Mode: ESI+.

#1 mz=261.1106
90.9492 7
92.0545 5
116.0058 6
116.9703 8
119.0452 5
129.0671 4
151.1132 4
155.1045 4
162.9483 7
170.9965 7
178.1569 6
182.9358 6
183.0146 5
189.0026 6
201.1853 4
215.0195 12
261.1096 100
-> Neutral losses: C5H8O4 to 129.0671. Ion formula probably C13H18NaO4+. A better scan would help confirm this. Retention time: 312 s.

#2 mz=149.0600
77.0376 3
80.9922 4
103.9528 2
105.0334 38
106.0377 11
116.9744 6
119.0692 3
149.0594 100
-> Tentatively Cinnamic acid, O=C(O)C=Cc1ccccc1 (C9H8O2, [M+H]+). Estimated probability 0.61. Retention time: 312 s.
Ranked candidates for C9H8O2 [M+H]+: Cinnamic acid, O=C(O)C=Cc1ccccc1, p=0.61 | Vinyl benzoate, C=COC(=O)c1ccccc1, p=0.07 | not listed, p=0.32

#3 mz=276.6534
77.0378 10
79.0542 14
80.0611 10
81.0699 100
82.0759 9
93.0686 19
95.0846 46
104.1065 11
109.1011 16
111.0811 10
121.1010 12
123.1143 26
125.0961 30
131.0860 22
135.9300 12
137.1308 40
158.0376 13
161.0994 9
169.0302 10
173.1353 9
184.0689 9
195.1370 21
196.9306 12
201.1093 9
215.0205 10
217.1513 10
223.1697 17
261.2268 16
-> No formula scored well. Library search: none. Retention time: 313 s.

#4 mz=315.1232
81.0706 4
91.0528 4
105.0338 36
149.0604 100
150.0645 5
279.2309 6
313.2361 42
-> Ion formula probably C18H19O5+. A better scan would help confirm this. Estimated probability 0.89. Retention time: 314 s.
Ranked candidates for C18H18O5 [M+H]+: Diethylene glycol dibenzoate, O=C(OCCOCCOC(=O)c1ccccc1)c1ccccc1, p=0.14 | not listed, p=0.86

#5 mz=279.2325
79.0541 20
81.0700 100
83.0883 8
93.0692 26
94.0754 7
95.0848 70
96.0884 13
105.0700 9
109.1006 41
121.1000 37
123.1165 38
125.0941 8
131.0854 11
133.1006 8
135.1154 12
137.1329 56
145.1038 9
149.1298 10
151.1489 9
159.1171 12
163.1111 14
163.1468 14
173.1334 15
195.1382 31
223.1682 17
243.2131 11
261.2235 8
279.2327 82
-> Composition C18H31O2+; not identified further. A better scan would help confirm this. Estimated probability 0.98. Retention time: 315 s.

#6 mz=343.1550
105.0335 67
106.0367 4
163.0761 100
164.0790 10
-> [M+H]+ of C20H22O5; probably Di(propylene glycol) dibenzoate, CC(COCC(C)OC(=O)c1ccccc1)OC(=O)c1ccccc1 or a near isomer. Class: Benzene and substituted derivatives. Estimated probability 0.84. Retention time: 316 s.
Ranked candidates for C20H22O5 [M+H]+: Di(propylene glycol) dibenzoate, CC(COCC(C)OC(=O)c1ccccc1)OC(=O)c1ccccc1, p=0.31 | 2-(2-benzoyloxypropoxy)propyl benzoate, CC(COC(=O)c1ccccc1)OCC(C)OC(=O)c1ccccc1, p=0.11 | 3-(3-benzoyloxypropoxy)propyl benzoate, O=C(OCCCOCCCOC(=O)c1ccccc1)c1ccccc1, p=0.10 | 2-(1-benzoyloxypropan-2-yloxy)propyl benzoate, CC(COC(=O)c1ccccc1)OC(C)COC(=O)c1ccccc1, p=0.09 | not listed, p=0.39

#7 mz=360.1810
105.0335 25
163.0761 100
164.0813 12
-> Tentatively Di(propylene glycol) dibenzoate, CC(COCC(C)OC(=O)c1ccccc1)OC(=O)c1ccccc1 or a related isomer (C20H22O5, [M+NH4]+). A better scan would help confirm this. Estimated probability 0.54. Retention time: 320 s.
Ranked candidates for C20H22O5 [M+NH4]+: Di(propylene glycol) dibenzoate, CC(COCC(C)OC(=O)c1ccccc1)OC(=O)c1ccccc1, p=0.23 | 3-(2-benzoyloxypropoxy)propyl benzoate, CC(COCCCOC(=O)c1ccccc1)OC(=O)c1ccccc1, p=0.05 | not listed, p=0.72

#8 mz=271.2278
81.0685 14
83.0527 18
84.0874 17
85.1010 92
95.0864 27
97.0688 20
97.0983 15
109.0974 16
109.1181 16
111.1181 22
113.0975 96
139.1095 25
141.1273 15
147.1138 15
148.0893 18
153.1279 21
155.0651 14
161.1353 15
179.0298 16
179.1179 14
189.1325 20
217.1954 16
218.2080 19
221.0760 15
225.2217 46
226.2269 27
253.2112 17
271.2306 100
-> Neutral losses: CH2O2 to 225.2217, 3 H2O to 217.1954. By mass alone: 153.1279 C10H17O+, 141.1273 C9H17O+, 85.1010 C6H13+. No formula scored well. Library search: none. Retention time: 320 s.

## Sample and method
Species: Homo sapiens
MS platform: maXis
Study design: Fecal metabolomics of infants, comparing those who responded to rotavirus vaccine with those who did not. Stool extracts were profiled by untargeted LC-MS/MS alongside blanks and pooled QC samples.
Material: stool
Extract: 90% ethanol
Cesarean delivery: No
Treatment: antibiotic use: <1 week
Clinical group: rotavirus vaccine non-responder
Data set: CMI - UVA Fecal Metabolomics Rotavirus Dataset
Tags: CMI, GNPS, Fecal, Metabolomics
